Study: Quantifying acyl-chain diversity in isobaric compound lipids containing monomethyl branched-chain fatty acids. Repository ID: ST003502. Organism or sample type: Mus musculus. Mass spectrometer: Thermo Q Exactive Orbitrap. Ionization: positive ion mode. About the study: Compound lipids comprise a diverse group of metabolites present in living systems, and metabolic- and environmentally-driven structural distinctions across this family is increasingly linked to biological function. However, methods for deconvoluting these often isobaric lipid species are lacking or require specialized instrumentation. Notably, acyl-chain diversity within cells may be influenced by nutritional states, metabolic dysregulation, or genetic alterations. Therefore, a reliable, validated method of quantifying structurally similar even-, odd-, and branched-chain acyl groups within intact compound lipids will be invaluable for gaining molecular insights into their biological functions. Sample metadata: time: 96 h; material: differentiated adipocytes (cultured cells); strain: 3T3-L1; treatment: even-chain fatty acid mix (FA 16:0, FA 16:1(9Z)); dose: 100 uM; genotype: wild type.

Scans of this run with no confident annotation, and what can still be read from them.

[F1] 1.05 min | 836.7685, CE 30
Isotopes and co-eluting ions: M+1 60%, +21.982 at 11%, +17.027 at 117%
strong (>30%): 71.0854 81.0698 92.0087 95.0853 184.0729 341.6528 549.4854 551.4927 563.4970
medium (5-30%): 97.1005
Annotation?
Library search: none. No formula scored well. By mass alone: 97.1005 C7H13+, 95.0853 C7H11+, 81.0698 C6H9+, 71.0854 C5H11+.

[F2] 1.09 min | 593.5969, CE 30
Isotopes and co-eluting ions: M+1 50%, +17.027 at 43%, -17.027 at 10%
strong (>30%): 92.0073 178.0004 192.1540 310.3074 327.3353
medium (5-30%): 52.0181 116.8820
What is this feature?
Tentative composition C38H77N2O2+. Much of the strong signal is not assigned to this ion.

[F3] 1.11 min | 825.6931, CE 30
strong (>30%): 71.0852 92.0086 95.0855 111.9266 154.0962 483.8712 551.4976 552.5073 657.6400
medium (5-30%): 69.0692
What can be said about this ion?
The ion is C51H94NaO6+. Another ion of the same compound would help confirm this. The spectrum may be mixed.

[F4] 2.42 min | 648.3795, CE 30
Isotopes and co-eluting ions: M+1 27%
strong (>30%): 87.0444 [C4H7O2+] 89.0595 [C4H9O2+] 133.0863 [C6H13O3+]
medium (5-30%): 92.0097 99.0439 [C5H7O2+] 155.0698 [C8H11O3+] 214.7708 223.0722 552.1692 619.8668
Which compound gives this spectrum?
Ion C28H58NO15+, likely [M+NH4]+ of C28H54O15; structure open. (p = 0.79).
Structure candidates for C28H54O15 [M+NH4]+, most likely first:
- O=C(O)CCCCC(=O)OCCOCCOCCOCCOCCOCCOCCOCCOCCOCCOCCO (0.19)
- OCCOCCOCCOCCOCCOCCOC1COC2C(OCCOCCOCCOCCOCCO)COC12 (in silico) (0.05)
- other (0.76)

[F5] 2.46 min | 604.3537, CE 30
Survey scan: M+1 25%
strong (>30%): 87.0437 [C4H7O2+] 89.0593 [C4H9O2+] 133.0855 [C6H13O3+]
medium (5-30%): 69.0333 [C4H5O+] 92.0066 92.0125 99.0439 [C5H7O2+] 101.0598 [C5H9O2+] 111.0436 [C6H7O2+] 177.1119 [C8H17O4+]
What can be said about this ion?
Ion C26H54NO14+, likely [M+NH4]+ of C26H50O14; structure open. (p = 0.88).
Structure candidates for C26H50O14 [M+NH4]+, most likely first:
- OCCOCCOCCOCCOCCOC1COC2C(OCCOCCOCCOCCOCCO)COC12 (in silico) (0.11)
- OCCOCCOCCOCCOCCOCCOC1COC2C(OCCOCCOCCOCCO)COC12 (in silico) (0.04)
- other (0.85)

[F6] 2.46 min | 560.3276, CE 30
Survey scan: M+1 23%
strong (>30%): 87.0437 [C4H7O2+] 89.0593 [C4H9O2+] 133.0855 [C6H13O3+]
medium (5-30%): 59.0493 [C3H7O+] 73.0282 [C3H5O2+] 92.0098 99.0439 [C5H7O2+] 101.0593 [C5H9O2+] 111.0438 [C6H7O2+] 177.1118 [C8H17O4+]
Which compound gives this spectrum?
Ion C24H50NO13+, likely [M+NH4]+ of C24H46O13; structure open. (p = 0.90)

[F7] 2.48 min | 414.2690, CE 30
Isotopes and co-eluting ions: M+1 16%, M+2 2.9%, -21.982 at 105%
strong (>30%): 87.0437 [C4H7O2+] 89.0595 [C4H9O2+] 414.2699 [precursor]
medium (5-30%): 59.0491 [C3H7O+] 73.0282 [C3H5O2+] 92.0095 101.0597 [C5H9O2+] 133.0856 [C6H13O3+] 147.1009 [C7H15O3+] 294.8899
Annotation?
Ion C18H40NO9+, likely [M+NH4]+ of C18H36O9; structure open. (p = 0.82).
Structure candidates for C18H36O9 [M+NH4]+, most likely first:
- CCOC(=O)CCOCCOCCOCCOCCOCCOCCOC (0.47)
- CCOCCOCCOCCOCCOCCOCCOCCC(=O)OC (0.07)
- other (0.46)

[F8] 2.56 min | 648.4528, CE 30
strong (>30%): 59.0491 [C3H7O+] 89.0594 [C4H9O2+] 133.0856 [C6H13O3+]
medium (5-30%): 87.0439 [C4H7O2+] 92.0109 99.0435 [C5H7O2+] 101.0596 [C5H9O2+] 103.0752 [C5H11O2+] 147.1010 [C7H15O3+] 177.1127
What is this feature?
Ion C30H66NO13+, likely [M+NH4]+ of C30H62O13; structure open. Class: Organooxygen compounds. (p = 0.83) The spectrum may be mixed.

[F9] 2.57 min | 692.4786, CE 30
strong (>30%): 87.0438 [C4H7O2+] 89.0596 [C4H9O2+] 133.0856 [C6H13O3+]
medium (5-30%): 59.0493 [C3H7O+] 92.0107 101.0593 [C5H9O2+] 103.0751 [C5H11O2+] 177.1131 191.1272 [C9H19O4+] 321.9432
Which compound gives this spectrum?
Tentative composition C32H70NO14+. Class: Organooxygen compounds. (p = 0.67) The spectrum may be mixed.
Structure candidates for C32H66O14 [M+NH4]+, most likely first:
- CC(CO)OCC(C)OCC(C)OCC(C)OCC(C)OCC(C)OCCOCCOCCOCCOCCOCCOCCO (in silico) (0.10)
- other (0.90)

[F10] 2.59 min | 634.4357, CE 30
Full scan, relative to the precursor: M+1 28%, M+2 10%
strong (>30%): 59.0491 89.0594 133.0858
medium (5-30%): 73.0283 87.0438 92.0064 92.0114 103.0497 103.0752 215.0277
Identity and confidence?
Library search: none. No formula scored well. By mass alone: 133.0858 C6H13O3+, 103.0752 C5H11O2+, 103.0497 C3H7N2O2+, 89.0594 C4H9O2+, 87.0438 C4H7O2+, 73.0283 C3H5O2+, 59.0491 C3H7O+. Commonly read as 133.0858 (polyethylene glycol unit), 89.0594 (polyethylene glycol unit), though other structures fit.

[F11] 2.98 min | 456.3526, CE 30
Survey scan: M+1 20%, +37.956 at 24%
strong (>30%): 59.0492 [C3H7O+] 89.0595 [C4H9O2+] 101.0597 [C5H9O2+]
medium (5-30%): 57.0700 [C4H9+] 87.0441 [C4H7O2+] 101.0963 [C6H13O+] 103.0753 [C5H11O2+] 133.0857 [C6H13O3+] 145.1221 [C8H17O2+] 159.1384 [C9H19O2+]
Which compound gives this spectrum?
Ion C22H50NO8+, likely [M+NH4]+ of C22H46O8; structure open. This scan alone may not settle the call. (p = 0.91)

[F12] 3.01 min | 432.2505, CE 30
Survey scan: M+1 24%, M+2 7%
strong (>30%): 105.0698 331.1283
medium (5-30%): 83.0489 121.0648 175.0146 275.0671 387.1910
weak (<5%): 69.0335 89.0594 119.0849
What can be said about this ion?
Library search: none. No formula scored well. Precursor loses C2H7N to 387.1910. By mass alone: 121.0648 C8H9O+, 105.0698 C8H9+, 83.0489 C5H7O+.

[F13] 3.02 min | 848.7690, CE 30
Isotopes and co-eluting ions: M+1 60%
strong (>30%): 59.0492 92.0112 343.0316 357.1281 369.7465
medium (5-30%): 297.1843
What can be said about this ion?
Tentative composition C53H102NO6+.

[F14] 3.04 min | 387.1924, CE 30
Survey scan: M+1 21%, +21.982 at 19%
strong (>30%): 175.0148 177.0874 [C6H13N2O4+] 331.1286 [C17H19N2O5+ (loss of C4H8)]
medium (5-30%): 74.0962 [C4H12N+] 83.0488 [C5H7O+] 92.0082 105.0698 [C8H9+] 207.0981 231.0771 275.0684
Identity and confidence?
Tentative composition C21H27N2O5+. This scan alone may not settle the call. (p = 0.72)

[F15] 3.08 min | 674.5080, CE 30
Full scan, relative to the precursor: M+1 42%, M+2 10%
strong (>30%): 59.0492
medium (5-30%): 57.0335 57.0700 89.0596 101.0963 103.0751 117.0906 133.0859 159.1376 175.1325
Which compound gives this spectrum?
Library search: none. No formula scored well. By mass alone: 159.1376 C9H19O2+, 133.0859 C6H13O3+, 117.0906 C6H13O2+, 103.0751 C5H11O2+, 101.0963 C6H13O+, 89.0596 C4H9O2+, 59.0492 C3H7O+, 57.0700 C4H9+, 57.0335 C3H5O+. Commonly read as 89.0596 (polyethylene glycol unit), though other structures fit.

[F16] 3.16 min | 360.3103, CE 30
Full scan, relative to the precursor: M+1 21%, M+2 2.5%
strong (>30%): 83.0854 [C6H11+] 92.0081 93.0698 [C7H9+] 95.0856 [C7H11+] 107.0851 [C8H11+] 109.1014 [C8H13+] 135.1161 [C10H15+] 153.1275 [C10H17O+] 178.0907 191.1788 [C14H23+ (loss of C6H19NO4)]
Which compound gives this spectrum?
Tentative composition C20H42NO4+. (p = 0.61)

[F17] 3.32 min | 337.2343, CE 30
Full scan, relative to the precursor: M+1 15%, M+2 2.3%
strong (>30%): 337.2338 [precursor]
medium (5-30%): 127.0355 [C4H8NaO3+]
weak (<5%): 58.8924 144.1609
Which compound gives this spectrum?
Tentative composition C18H34NaO4+. (p = 0.54).
Structure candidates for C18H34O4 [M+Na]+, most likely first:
- Dibutyl sebacate, CCCCOC(=O)CCCCCCCCC(=O)OCCCC (0.30)
- other (0.70)

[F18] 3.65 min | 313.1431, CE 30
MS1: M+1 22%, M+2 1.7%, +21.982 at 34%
strong (>30%): 91.0539 [C7H7+] 149.0230 [C8H5O3+ (loss of C11H16O)]
weak (<5%): 92.0082 101.9311 103.0181 215.9810 265.2363
Annotation?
Tentatively Benzyl butyl phthalate, CCCCOC(=O)c1ccccc1C(=O)OCc1ccccc1 or a related isomer (C19H20O4, [M+H]+). Class: Benzene and substituted derivatives. (p = 0.66).
Structure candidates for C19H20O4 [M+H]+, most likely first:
- Benzyl butyl phthalate, CCCCOC(=O)c1ccccc1C(=O)OCc1ccccc1 (0.66)
- other (0.34)

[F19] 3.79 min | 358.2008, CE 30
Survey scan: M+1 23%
strong (>30%): 91.0540 [C7H7+] 149.0232 [C8H5O3+]
medium (5-30%): 60.0629 92.0094 92.8942 96.9184 307.1013 323.1460
What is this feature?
Tentative composition C21H28NO4+. (p = 0.85)

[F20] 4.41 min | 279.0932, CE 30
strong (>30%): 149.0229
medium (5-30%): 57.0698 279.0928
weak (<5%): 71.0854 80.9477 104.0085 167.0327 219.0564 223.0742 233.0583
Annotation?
The ion is C18H16OP+. This scan alone may not settle the call. Much of the strong signal is not assigned to this ion. The spectrum may be mixed.

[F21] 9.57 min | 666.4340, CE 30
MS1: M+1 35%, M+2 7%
strong (>30%): 184.0727 [C5H15NO4P+]
medium (5-30%): 86.0961 [C5H12N+]
weak (<5%): 60.0808 73.0681 92.0118 124.9995 215.8401 530.9569
Annotation?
A weak lead: PC 25:1;O2, C33H64NO10P, [M+H]+. (p = 0.68)

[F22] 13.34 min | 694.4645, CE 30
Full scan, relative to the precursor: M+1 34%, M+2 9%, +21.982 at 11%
strong (>30%): 184.0727 [C5H15NO4P+]
medium (5-30%): 86.0961 [C5H12N+]
weak (<5%): 103.1025 212.2411 385.1711 469.0840
Identity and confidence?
Tentative composition C35H69NO10P+. (p = 0.74).
Structure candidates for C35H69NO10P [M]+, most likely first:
- CCCCCCCCCCCC(=O)OC1C(COP(=O)(O)OCC[N+](C)(C)C)OC(OC)C1OC(=O)CCCCCCCCCCC (0.27)
- other (0.73)

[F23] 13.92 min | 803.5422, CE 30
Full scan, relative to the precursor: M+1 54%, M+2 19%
strong (>30%): 413.2656 [C24H38NaO4+]
medium (5-30%): 56.2096 89.7231 127.2206 132.3295 138.4527 160.5270 163.2885 301.1372 691.3386
Which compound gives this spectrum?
The ion is C48H76NaO8+. Class: Steroids and steroid derivatives. (p = 0.91)

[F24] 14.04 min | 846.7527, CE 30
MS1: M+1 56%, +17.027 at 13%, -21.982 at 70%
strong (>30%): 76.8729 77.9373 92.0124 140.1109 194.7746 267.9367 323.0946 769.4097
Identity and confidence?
Tentative composition C53H100NO6+. This scan alone may not settle the call. Much of the strong signal is not assigned to this ion.

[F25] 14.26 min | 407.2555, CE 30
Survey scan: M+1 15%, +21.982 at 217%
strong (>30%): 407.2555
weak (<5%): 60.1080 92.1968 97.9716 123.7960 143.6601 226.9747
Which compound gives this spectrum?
Tentative composition C30H32N+. What was isolated is the M+1 isotope of that ion.

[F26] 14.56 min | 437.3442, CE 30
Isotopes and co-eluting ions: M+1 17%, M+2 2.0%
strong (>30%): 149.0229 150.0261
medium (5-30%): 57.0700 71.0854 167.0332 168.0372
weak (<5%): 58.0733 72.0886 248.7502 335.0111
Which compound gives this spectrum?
Ion C26H46NO4+, likely [M+NH4]+ of C26H42O4; structure open. Class: Benzene and substituted derivatives. What was isolated is the M+1 isotope of that ion. (p = 0.87)

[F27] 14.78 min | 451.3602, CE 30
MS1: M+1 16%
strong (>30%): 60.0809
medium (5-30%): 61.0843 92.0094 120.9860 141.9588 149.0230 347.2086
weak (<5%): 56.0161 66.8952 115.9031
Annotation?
The ion is C27H48NO4+. What was isolated is the M+1 isotope of that ion. (p = 0.95)

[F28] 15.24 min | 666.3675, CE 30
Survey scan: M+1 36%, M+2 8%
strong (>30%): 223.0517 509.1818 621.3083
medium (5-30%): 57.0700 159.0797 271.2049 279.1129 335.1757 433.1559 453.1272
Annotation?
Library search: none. No formula scored well. Precursor loses C2H7N to 621.3083. By mass alone: 57.0700 C4H9+.

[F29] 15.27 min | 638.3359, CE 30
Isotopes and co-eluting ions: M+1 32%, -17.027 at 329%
strong (>30%): 57.0700 [C4H9+] 92.0106 223.0518 [C11H12O3P+] 279.1131 [C15H20O3P+] 453.1234 509.1818
medium (5-30%): 335.1762 [C19H28O3P+] 534.5228 565.2491 621.3083 [C33H51O7P2+ (loss of NH3)]
Identity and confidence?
Tentative composition C33H54NO7P2+. (p = 0.73).
Structure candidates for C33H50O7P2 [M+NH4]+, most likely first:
- CC(C)(C)c1ccc(OP2OCC3(CO2)COP(=O)(Oc2ccc(C(C)(C)C)cc2C(C)(C)C)OC3)c(C(C)(C)C)c1 (0.16)
- CC(C)(C)c1ccc(OP2(=O)CC3(CO2)COP(=O)(Oc2ccc(C(C)(C)C)cc2C(C)(C)C)OC3)c(C(C)(C)C)c1 (in silico) (0.03)
- other (0.81)

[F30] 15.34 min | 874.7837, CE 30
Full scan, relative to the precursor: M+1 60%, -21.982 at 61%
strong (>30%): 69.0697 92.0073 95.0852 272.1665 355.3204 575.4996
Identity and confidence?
Tentative composition C55H104NO6+.

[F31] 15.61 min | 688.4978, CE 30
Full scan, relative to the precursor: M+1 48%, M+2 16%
strong (>30%): 125.0958 [C8H13O+] 189.1123 [C9H17O4+] 227.1268 [C12H19O4+] 397.2225 483.3676 [C28H51O6+]
medium (5-30%): 97.1009 [C7H13+] 171.1020 [C9H15O3+] 368.3114 393.0098 415.2322 [C21H35O8+]
What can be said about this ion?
Tentative composition C37H70NO10+.

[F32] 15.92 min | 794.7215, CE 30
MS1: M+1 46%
strong (>30%): 57.0699 [C4H9+] 71.0854 [C5H11+] 85.1010 [C6H13+] 92.0073 92.0119 95.0853 [C7H11+] 109.1015 [C8H13+] 390.0499 416.4208 559.2142
Annotation?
Tentative composition C49H96NO6+. (p = 0.67)

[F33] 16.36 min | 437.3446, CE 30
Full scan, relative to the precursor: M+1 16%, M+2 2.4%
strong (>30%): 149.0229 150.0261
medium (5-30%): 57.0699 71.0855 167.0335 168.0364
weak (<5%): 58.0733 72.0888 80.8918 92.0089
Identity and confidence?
Ion C26H46NO4+, likely [M+NH4]+ of C26H42O4; structure open. What was isolated is the M+1 isotope of that ion. (p = 0.87)

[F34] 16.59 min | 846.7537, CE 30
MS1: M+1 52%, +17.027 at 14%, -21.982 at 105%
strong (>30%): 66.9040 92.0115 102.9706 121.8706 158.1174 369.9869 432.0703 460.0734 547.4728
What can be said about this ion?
Tentative composition C53H100NO6+.
